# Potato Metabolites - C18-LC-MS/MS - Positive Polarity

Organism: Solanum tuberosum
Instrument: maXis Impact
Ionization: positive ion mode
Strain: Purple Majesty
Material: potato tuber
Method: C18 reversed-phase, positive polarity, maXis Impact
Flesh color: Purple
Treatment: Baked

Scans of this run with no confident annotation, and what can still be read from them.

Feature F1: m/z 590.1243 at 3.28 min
strong (>30%): 152.0562
medium (5-30%): 97.0276 [C5H5O2+] 135.0313 153.0588
Tentatively Nc1nc2c(ncn2C2OC(COP(=O)(O)OCC3OC(n4ccc(=O)[nH]c4=O)C(O)C3O)C(O)C2O)c(=O)[nH]1 or a related isomer (C19H24N7O13P, [M+H]+). Class: Purine nucleotides.
Structure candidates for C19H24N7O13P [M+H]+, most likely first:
- Nc1nc2c(ncn2C2OC(CO)C(OP(=O)(O)OCC3OC(n4ccc(=O)[nH]c4=O)C(O)C3O)C2O)c(=O)[nH]1, p=10%
- N=c1nc(O)c2ncn(C3OC(COP(=O)(O)OC4C(O)C(CO)OC4n4ccc(O)nc4=O)C(O)C3O)c2[nH]1, p=6%
- Nc1nc2c(ncn2C2OC(COP(=O)(O)OC3C(CO)OC(n4ccc(=O)[nH]c4=O)C3O)C(O)C2O)c(=O)[nH]1, p=5%
- Nc1nc2c(ncn2C2OC(COP(=O)(O)OCC3OC(n4ccc(=O)[nH]c4=O)C(O)C3O)C(O)C2O)c(=O)[nH]1, p=4%
- none of these, p=75%

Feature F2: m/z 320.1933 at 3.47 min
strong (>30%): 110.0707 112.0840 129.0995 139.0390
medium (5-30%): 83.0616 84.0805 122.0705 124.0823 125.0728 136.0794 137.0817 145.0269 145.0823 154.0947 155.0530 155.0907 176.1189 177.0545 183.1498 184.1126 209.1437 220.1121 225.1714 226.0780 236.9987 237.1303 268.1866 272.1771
Small ions: 110.0707 C5H8N3+, 84.0805 C5H10N+. Possible markers: 110.0707 (histidine immonium), 84.0805 (lysine or pipecolate immonium).

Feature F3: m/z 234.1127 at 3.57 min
strong (>30%): 117.0343 [C8H5O+] 135.0435 [C8H7O2+] 163.0388 [C9H7O3+]
medium (5-30%): 89.0388 [C7H5+] 103.0533 [C8H7+] 107.0426 112.0544 112.0842 116.9691 136.0473 136.0710 145.0261 146.0298 149.0927 155.1126 164.0425 172.1296 196.1018 198.0193 227.1102 234.1142 [C13H16NO3+ precursor]
weak (<5%): 109.0668 110.0700 118.0336 120.0514 130.0961 140.9546 193.9277
The ion is C13H16NO3+. A better scan would help confirm this.

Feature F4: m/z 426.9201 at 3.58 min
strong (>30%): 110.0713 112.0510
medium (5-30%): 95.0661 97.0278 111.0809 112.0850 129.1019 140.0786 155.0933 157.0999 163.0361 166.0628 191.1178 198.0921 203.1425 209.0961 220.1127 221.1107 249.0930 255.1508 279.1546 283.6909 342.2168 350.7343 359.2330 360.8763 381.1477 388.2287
Small ions: 111.0809 C7H11O+.

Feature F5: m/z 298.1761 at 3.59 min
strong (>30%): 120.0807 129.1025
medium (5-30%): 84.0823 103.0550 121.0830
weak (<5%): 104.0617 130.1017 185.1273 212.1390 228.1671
Small ions: 103.0550 C8H7+. Tentative formulas, best first: C14H24N3O4+ (66% of fragment height).

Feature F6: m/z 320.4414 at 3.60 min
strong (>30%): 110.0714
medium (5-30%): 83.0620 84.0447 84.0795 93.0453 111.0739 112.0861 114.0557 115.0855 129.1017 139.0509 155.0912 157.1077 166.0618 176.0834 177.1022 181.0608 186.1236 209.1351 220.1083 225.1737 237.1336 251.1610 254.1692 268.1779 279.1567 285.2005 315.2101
Small ions: 115.0855 C5H11N2O+, 114.0557 C5H8NO2+, 84.0447 C4H6NO+.

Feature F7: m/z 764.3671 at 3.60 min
strong (>30%): 129.1015 195.1115 258.1472 289.1859 [C12H25N4O4+] 329.1923 472.2411 561.2863 562.2881 746.3547 [C31H52N7O14+] 747.3588 764.3675 [C31H54N7O15+ precursor]
medium (5-30%): 126.0568 130.1006 138.0502 144.0593 186.0790 [C11H10N2O+•] 191.1169 [C11H15N2O+] 251.1379 [C13H19N2O3+] 259.1482 329.1438 383.1806 401.2013 402.2035 418.2303 454.2285 473.2422 639.8706 657.3149 [C26H49N4O15+]
Tentatively CC(=O)NC1C(O)OC(CO)C(O)C1OC(C)C(=O)NC(C)C(=O)NC(CCC(=O)NC(CCCCN)C(=O)NC(C)C(=O)NC(C)C(=O)O)C(=O)O or a related isomer (C31H53N7O15, [M+H]+). Class: Polypeptides.
Structure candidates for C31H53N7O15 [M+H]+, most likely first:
- CC(=O)NC1C(O)OC(CO)C(O)C1OC(C)C(=O)NC(C)C(=O)NC(CCC(=O)NC(CCCCN)C(=O)NC(C)C(=O)NC(C)C(=O)O)C(=O)O, p=49%
- none of these, p=51%

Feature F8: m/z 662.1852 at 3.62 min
strong (>30%): 162.0213 [C5H8NO3S+] 163.0387 [C9H7O3+] 179.0482 233.0588 308.0905
medium (5-30%): 130.0505 [C5H8NO3+] 164.0413 180.0517 234.0604 245.0582 291.0647 309.0924 310.0890 662.1838 [C26H36N3O15S+ precursor]
weak (<5%): 144.0107 [C5H6NO2S+]
C26H36N3O15S+; most likely C26H35N3O15S as [M+H]+. No structure assigned. Class: Carboxylic acids and derivatives.

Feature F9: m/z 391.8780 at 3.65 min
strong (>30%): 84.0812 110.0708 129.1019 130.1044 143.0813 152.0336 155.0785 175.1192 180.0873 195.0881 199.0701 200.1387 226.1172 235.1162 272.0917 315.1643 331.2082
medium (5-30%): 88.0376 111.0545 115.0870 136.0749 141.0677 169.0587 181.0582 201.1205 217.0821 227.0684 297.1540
Small ions: 143.0813 C6H11N2O2+, 115.0870 C5H11N2O+, 110.0708 C5H8N3+, 84.0812 C5H10N+. Possible markers: 110.0708 (histidine immonium), 84.0812 (lysine or pipecolate immonium).

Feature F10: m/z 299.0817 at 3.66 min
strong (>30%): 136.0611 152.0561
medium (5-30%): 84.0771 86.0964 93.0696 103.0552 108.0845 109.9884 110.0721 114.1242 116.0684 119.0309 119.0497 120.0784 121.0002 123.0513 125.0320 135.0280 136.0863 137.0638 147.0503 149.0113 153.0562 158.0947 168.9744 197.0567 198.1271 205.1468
Mass differences fit C6H8O6 to 123.0513. Small ions: 103.0552 C8H7+, 93.0696 C7H9+, 86.0964 C5H12N+.

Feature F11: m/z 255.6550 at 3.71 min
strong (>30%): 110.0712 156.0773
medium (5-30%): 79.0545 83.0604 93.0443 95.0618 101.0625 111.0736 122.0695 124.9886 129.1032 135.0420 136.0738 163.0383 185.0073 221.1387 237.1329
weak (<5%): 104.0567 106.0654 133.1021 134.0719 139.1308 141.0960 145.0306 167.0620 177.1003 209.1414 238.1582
Unassigned.

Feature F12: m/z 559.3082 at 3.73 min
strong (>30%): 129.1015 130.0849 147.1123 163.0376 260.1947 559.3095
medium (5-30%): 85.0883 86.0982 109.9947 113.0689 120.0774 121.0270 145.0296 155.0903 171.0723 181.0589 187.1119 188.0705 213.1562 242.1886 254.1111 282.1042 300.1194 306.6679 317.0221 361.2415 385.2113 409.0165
Small ions: 147.1123 C6H15N2O2+.

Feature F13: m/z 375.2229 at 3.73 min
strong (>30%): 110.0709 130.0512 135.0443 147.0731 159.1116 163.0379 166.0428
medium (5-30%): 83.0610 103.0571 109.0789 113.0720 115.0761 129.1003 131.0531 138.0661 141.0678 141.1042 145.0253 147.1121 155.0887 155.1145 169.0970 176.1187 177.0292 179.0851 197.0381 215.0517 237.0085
Small ions: 147.1121 C6H15N2O2+, 115.0761 C6H11O2+, 113.0720 C5H9N2O+, 83.0610 C4H7N2+.

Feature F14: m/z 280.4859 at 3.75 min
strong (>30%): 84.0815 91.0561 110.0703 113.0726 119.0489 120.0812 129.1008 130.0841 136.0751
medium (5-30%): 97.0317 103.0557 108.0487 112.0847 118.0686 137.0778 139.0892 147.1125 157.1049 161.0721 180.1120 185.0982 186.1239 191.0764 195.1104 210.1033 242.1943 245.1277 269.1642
No confident match or formula.

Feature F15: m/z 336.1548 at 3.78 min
strong (>30%): 136.0756 [C8H10NO+]
medium (5-30%): 91.0556 110.0718 [C5H8N3+] 116.0706 [C5H10NO2+] 119.0507 129.1024 137.0780 193.0971 [C10H13N2O2+]
weak (<5%): 175.1199
Tentatively Gly-Tyr-Pro, NCC(=O)NC(Cc1ccc(O)cc1)C(=O)N1CCCC1C(=O)O or a related isomer (C16H21N3O5, [M+H]+). Class: Carboxylic acids and derivatives.
Structure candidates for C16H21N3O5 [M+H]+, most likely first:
- Gly-Tyr-Pro, NCC(=O)NC(Cc1ccc(O)cc1)C(=O)N1CCCC1C(=O)O, p=43%
- Tyr-Gly-Pro, NC(Cc1ccc(O)cc1)C(=O)NCC(=O)N1CCCC1C(=O)O, p=5%
- none of these, p=52%

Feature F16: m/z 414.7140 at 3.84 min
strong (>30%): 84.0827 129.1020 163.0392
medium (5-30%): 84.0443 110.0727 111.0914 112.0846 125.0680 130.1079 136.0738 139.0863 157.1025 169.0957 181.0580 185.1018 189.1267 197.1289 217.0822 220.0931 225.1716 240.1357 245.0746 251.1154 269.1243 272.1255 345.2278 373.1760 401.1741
Small ions: 111.0914 C6H11N2+, 84.0443 C4H6NO+. Possible markers: 84.0443 (glutamate or glutamine fragment).

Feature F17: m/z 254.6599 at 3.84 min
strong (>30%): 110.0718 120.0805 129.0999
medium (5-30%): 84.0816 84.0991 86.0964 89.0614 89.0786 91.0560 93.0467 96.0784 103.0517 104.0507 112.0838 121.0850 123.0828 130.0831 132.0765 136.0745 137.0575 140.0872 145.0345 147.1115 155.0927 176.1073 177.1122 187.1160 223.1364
Unknown.

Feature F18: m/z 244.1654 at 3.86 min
strong (>30%): 84.0814 [C5H10N+] 86.0957 [C5H12N+] 129.1017
medium (5-30%): 95.0579 101.0246 101.1110 102.0907 [C5H12NO+] 109.0569 110.0715 [C5H8N3+] 110.0949 111.0939 112.0757 [C6H10NO+] 120.0828 123.0937 125.0454 130.1027 136.0754 [C8H10NO+] 138.0869 [C3H12N3O3+] 145.0509 156.0731 174.0207 179.1544 186.1214 193.1327 197.1662 202.1085 224.1729 237.1683
Tentative composition C11H22N3O3+. Class: Carboxylic acids and derivatives.

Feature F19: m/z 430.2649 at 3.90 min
strong (>30%): 129.1007 144.0802 [C10H10N+] 147.0758 [C5H11N2O3+] 217.0973 [C12H13N2O2+] 260.1580
medium (5-30%): 84.0804 [C5H10N+] 86.0975 [C5H12N+] 110.0727 114.0542 [C5H8NO2+] 116.0678 119.0512 130.0505 [C5H8NO3+] 130.0962 143.1171 [C7H15N2O+] 160.0391 [C9H6NO2+] 171.1116 181.0943 188.0683 199.1061 [C7H13N5O2+•] 216.1339 [C9H18N3O3+] 222.0723 [C6H12N3O6+] 235.1491 243.1437 [C10H19N4O3+] 261.1664 268.0839 268.1735 342.2211 420.8047
C19H36N5O6+; most likely C19H35N5O6 as [M+H]+. No structure assigned. A better scan would help confirm this.
